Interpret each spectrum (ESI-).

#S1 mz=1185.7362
78.9588 10 = O3P-
96.9693 3
152.9956 100 = C3H6O5P-
171.0061 5 = C3H8O6P-
279.2328 72 = C18H31O2-
406.2816 2
415.2256 19
433.2359 27
569.2282 2
695.4666 4
What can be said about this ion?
C63H111O16P2-; most likely C63H112O16P2 as [M-H]-. No structure assigned. Class: Glycerophospholipids. (p = 0.74). Retention time: 741 s. Collision energy 30.
Ranked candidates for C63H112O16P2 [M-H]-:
  CCCCCC=CCC=CCCCCCCCC(=O)OCC(O)COP(=O)(O)OCC(O)COP(=O)(O)OCC(COC(=O)CCCCCCCC=CCC=CCCCCC)OC(=O)CCCCCCCC=CCC=CCCCCC: 0.43
  1,2,2'-trilinoleoyl-,1'-monolysocardiolipin, CCCCCC=CCC=CCCCCCCCC(=O)OCC(COP(=O)(O)OCC(O)COP(=O)(O)OCC(CO)OC(=O)CCCCCCCC=CCC=CCCCCC)OC(=O)CCCCCCCC=CCC=CCCCCC: 0.15
  other: 0.42

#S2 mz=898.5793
112.9853 100 = C2H2NaO4-
173.4833 3
173.4928 2
279.2328 6 = C18H31O2-
283.2636 2
What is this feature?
Ion formula C46H86NNaO12P-; adduct and structure open. This ion alone may not settle the call. (p = 0.93). Retention time: 732 s. Collision energy 30.

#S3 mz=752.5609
196.0376 1
277.2172 100 = C18H29O2-
279.2327 28 = C18H31O2-
472.3200 1
474.3354 4
490.3306 3
492.3458 10 = C25H51NO6P-
752.5599 3 = C43H79NO7P- (precursor)
Which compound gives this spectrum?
Tentatively the lipid PE O-38:4 (C43H80NO7P, [M-H]-). (p = 0.61). Retention time: 730 s. Collision energy 30.

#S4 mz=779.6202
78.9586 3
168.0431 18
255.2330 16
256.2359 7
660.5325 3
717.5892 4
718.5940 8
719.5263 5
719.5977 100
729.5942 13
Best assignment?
Probably SM 36:0;O2, C41H85N2O6P, as [M+HCOO]-. What was isolated is the M+2 isotope of that ion. (p = 0.84). Retention time: 738 s. Collision energy 30.

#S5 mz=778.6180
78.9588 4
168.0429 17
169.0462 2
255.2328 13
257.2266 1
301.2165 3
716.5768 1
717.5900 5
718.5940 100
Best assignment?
Ion formula C42H86N2O8P-; adduct and structure open. What was isolated is the M+1 isotope of that ion. Retention time: 731 s. Collision energy 30.

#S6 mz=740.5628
277.2169 2
279.2328 100 = C18H31O2-
281.2482 2
460.3195 4 = C24H47NO5P-
478.3302 8 = C24H49NO6P-
740.5616 3 = C42H79NO7P- (precursor)
What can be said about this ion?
Ion formula probably C42H79NO7P-. Retention time: 734 s. Collision energy 30.

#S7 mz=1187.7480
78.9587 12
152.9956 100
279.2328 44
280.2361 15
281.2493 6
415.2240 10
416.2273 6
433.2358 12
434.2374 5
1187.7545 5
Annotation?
Ion formula probably C63H111O16P2-. What was isolated is the M+2 isotope of that ion. (p = 0.59). Retention time: 734 s. Collision energy 30.

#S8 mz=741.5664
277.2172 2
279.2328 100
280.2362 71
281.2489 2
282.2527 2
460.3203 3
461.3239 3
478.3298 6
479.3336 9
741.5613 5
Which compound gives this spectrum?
Probably PC O-34:3, C42H80NO7P, as [M-H]-. What was isolated is the M+1 isotope of that ion. (p = 0.71). Retention time: 736 s. Collision energy 30.

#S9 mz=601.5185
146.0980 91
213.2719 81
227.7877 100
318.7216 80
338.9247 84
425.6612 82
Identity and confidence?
Likely inorganic or metal-containing ion. (p = 0.65). Retention time: 736 s. Collision energy 30.

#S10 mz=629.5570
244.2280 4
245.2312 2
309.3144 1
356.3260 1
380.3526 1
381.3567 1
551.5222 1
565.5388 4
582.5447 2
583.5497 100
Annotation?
Ion formula C37H74NO6-; adduct and structure open. What was isolated is the M+1 isotope of that ion. Retention time: 730 s. Collision energy 30.

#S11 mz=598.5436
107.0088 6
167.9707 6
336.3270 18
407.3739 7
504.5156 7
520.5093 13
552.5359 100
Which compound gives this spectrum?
Likely inorganic or metal-containing ion. (p = 0.80). Retention time: 731 s. Collision energy 30.

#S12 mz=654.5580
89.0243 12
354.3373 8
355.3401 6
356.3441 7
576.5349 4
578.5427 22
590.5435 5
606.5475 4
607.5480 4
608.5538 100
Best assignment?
Ion formula probably C39H74NO6-. What was isolated is the M+2 isotope of that ion. Retention time: 729 s. Collision energy 30.

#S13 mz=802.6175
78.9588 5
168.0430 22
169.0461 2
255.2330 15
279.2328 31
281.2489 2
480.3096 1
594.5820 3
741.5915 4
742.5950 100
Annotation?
Lipid SM 38:2;O2 (C43H85N2O6P, [M+HCOO]-); chains and positions are not fixed. What was isolated is the M+1 isotope of that ion. (p = 0.92). Retention time: 742 s. Collision energy 30.

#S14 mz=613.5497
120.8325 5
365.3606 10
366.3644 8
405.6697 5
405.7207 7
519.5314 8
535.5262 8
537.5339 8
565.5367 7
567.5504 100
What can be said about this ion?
Likely inorganic or metal-containing ion. (p = 0.80). Retention time: 734 s. Collision energy 30.

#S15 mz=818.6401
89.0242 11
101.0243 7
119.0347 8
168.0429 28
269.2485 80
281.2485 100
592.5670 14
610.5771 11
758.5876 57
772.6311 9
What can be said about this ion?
No confident formula. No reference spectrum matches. The spectrum may be mixed. Retention time: 731 s. Collision energy 30.

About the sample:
Source: Helicoverpa armigera
MS platform: Thermo Fusion Tribrid Orbitrap
This injection: treatment: artificial diet with rCanPI-7 protease inhibitor; time: early response (0.5-6 h); material: whole larvae; medium: artificial diet; method: negative mode; sample source: Early
Study: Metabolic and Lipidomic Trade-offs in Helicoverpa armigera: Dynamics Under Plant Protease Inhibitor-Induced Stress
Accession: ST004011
